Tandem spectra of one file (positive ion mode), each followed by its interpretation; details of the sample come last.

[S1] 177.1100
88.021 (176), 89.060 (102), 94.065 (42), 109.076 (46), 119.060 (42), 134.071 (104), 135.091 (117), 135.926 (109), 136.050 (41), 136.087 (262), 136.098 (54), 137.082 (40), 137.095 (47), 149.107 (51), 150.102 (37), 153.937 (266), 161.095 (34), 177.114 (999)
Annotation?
By mass alone: 109.076 C6H9N2+, 94.065 C6H8N+. tR 9.7 min.

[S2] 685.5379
57.070 (312, C4H9+), 67.055 (299, C5H7+), 69.070 (163, C5H9+), 71.049 (457, C4H7O+), 71.086 (300, C5H11+), 81.070 (397, C6H9+), 83.086 (232, C6H11+), 85.101 (183, C6H13+), 95.086 (498, C7H11+), 97.101 (126, C7H13+), 109.101 (182, C8H13+), 123.117 (153, C9H15+), 383.314 (224), 405.298 (190), 407.316 (151, C25H43O4+), 429.297 (190, C25H42NaO4+), 597.485 (123), 685.538 (999, C41H74NaO6+ precursor)
What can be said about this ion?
Likely formula C41H74O6 ([M+Na]+, ion C41H74NaO6+). Class: Glycerolipids. Confidence 1.00. tR 9.7 min.

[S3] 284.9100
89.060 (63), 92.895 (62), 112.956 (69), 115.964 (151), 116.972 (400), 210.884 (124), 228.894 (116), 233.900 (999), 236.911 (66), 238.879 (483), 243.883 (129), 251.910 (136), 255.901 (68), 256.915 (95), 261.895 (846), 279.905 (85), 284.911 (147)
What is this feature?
Reads as inorganic or metal-containing ion. Confidence 0.80. tR 9.8 min.

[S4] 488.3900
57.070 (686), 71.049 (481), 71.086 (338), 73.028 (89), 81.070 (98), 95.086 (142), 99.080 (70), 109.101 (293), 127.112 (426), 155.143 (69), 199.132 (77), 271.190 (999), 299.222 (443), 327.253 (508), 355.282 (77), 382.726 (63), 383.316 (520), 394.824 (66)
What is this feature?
By mass alone: 155.143 C10H19O+, 127.112 C8H15O+, 109.101 C8H13+, 99.080 C6H11O+, 95.086 C7H11+, 81.070 C6H9+, 73.028 C3H5O2+, 71.086 C5H11+, 71.049 C4H7O+, 57.070 C4H9+. tR 9.7 min.

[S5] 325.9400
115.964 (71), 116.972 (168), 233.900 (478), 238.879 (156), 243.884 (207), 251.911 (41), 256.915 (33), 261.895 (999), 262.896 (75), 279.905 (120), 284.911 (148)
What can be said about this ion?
Reads as inorganic or metal-containing ion. Confidence 0.80. tR 9.8 min.

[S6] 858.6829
55.055 (35), 57.070 (592, C4H9+), 59.050 (518, C3H7O+), 67.055 (112, C5H7+), 69.070 (105, C5H9+), 71.086 (999, C5H11+), 81.070 (139, C6H9+), 83.086 (121, C6H11+), 85.101 (677, C6H13+), 89.060 (88), 95.085 (176, C7H11+), 109.101 (114, C8H13+), 111.117 (42, C8H15+), 117.091 (193, C6H13O2+), 135.117 (37), 185.190 (106, C12H25O+), 243.232 (115, C15H31O2+), 552.510 (38)
What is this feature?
Likely formula C45H92O13 ([M+NH4]+, ion C45H96NO13+). Class: Organooxygen compounds. Confidence 0.78. tR 9.7 min.
Ranked candidates for C45H92O13 [M+NH4]+: CCCCCCCCCCCCOCCOCCOCCOCCOCCOCCOCCOCCOCCOCCOCCOCCOCCCCCCCCC (in silico): 13%; CCCCCCCCCCCCCCCOCC(C)OCC(C)OCC(C)OCC(C)OCC(C)OCC(C)OCCOCCOCCOCCOCCOCCO: 7%; none of these: 80%

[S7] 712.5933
57.070 (999, C4H9+), 59.050 (487, C3H7O+), 67.055 (118, C5H7+), 69.070 (101, C5H9+), 71.086 (802, C5H11+), 81.070 (208, C6H9+), 83.086 (94, C6H11+), 85.101 (697, C6H13+), 95.085 (275, C7H11+), 97.101 (103, C7H13+), 99.117 (105, C7H15+), 109.101 (125, C8H13+), 117.091 (205, C6H13O2+), 127.112 (91, C8H15O+), 271.263 (110, C17H35O2+), 411.343 (96), 439.377 (296), 467.410 (93)
Best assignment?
Tentative composition C38H82NO10+. Confidence 0.52. tR 9.7 min.
Ranked candidates for C38H78O10 [M+NH4]+: CCCCCCCCCCCCCCOCC(C)OCC(C)OCC(C)OCC(C)OCC(C)OCC(C)OCCOCCOCCO: 11%; CCCCCCCCCCCOCC(C)OCC(C)OCC(C)OCC(C)OCC(C)OCC(C)OCC(C)OCC(C)OCC(C)O (in silico): 4%; none of these: 85%

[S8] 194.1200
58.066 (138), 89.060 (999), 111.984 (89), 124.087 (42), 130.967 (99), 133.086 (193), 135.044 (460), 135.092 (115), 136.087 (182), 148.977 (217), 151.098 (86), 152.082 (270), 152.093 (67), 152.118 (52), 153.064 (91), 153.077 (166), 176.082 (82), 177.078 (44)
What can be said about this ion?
By mass alone: 89.060 C4H9O2+, 58.066 C3H8N+. Commonly read as 89.060 (polyethylene glycol unit), though other structures fit. tR 9.6 min.

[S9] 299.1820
53.016 (51), 57.070 (179, C4H9+), 67.055 (45, C5H7+), 71.049 (188, C4H7O+), 71.086 (82, C5H11+), 81.070 (53, C6H9+), 85.102 (62, C6H13+), 95.085 (70, C7H11+), 135.952 (48), 148.885 (45), 155.143 (68, C10H19O+), 217.809 (54), 229.087 (45), 253.177 (77, C13H26NaO3+ (CH2O2 lost)), 299.182 (999, C14H28NaO5+ precursor)
What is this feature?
Tentative composition C14H28NaO5+. Another ion of the same compound would help confirm this. Confidence 0.59. tR 9.7 min.

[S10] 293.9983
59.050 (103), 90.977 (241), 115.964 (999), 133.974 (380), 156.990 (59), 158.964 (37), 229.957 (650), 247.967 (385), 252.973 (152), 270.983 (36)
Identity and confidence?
Reads as inorganic or metal-containing ion. Confidence 0.80. tR 9.7 min.

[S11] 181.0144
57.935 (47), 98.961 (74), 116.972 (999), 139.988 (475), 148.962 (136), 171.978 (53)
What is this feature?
Reads as inorganic or metal-containing ion. Confidence 0.80. tR 9.7 min.

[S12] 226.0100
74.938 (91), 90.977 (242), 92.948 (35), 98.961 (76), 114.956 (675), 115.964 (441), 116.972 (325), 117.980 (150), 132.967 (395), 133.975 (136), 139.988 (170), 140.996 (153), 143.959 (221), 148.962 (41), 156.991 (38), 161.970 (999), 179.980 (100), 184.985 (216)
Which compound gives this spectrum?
Reads as inorganic or metal-containing ion. Confidence 0.80. tR 9.7 min.

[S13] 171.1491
55.055 (57, C4H7+), 57.070 (79, C4H9+), 72.045 (632, C3H6NO+ (C6H13N lost)), 72.937 (37), 83.086 (154, C6H11+ (C3H8N2O lost)), 88.939 (43), 89.071 (914, C3H9N2O+ (C6H10 lost)), 106.949 (35), 116.972 (116), 120.965 (34), 129.965 (54), 130.061 (48), 130.159 (87), 139.988 (41), 171.149 (999, C9H19N2O+ precursor)
What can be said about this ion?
[M+H]+ of C9H18N2O; best candidate, uncertain: 3-Cyclohexyl-1,1-dimethylurea, CN(C)C(=O)NC1CCCCC1. Confidence 0.54. tR 9.7 min.
Ranked candidates for C9H18N2O [M+H]+: 3-Cyclohexyl-1,1-dimethylurea, CN(C)C(=O)NC1CCCCC1: 54%; none of these: 46%

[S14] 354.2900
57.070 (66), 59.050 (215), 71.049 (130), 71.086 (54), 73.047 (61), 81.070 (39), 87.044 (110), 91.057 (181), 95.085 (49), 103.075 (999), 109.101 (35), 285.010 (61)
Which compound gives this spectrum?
By mass alone: 103.075 C5H11O2+, 87.044 C4H7O2+, 71.086 C5H11+, 71.049 C4H7O+, 59.050 C3H7O+, 57.070 C4H9+. tR 9.7 min.

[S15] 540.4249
62.888 (39), 67.054 (84, C5H7+), 71.049 (357, C4H7O+), 71.086 (388, C5H11+), 81.070 (88, C6H9+), 89.060 (52), 95.086 (101, C7H11+), 99.080 (365, C6H11O+), 109.101 (65, C8H13+), 123.117 (45, C9H15+), 137.133 (44, C10H17+), 175.147 (48), 226.162 (53), 243.159 (999, C13H23O4+), 407.316 (217, C25H43O4+), 435.348 (266, C27H47O4+), 532.052 (46), 532.129 (53)
What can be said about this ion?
Tentative composition C31H58NO6+. tR 9.8 min.

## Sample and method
Source given for the study: food fermentation metagenome
Instrument: Q Exactive
Preparation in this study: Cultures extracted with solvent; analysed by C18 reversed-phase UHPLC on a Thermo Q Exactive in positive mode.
Method: C18 RP-UHPLC positive, Q Exactive
Project: cheese cultures - Jan 2018
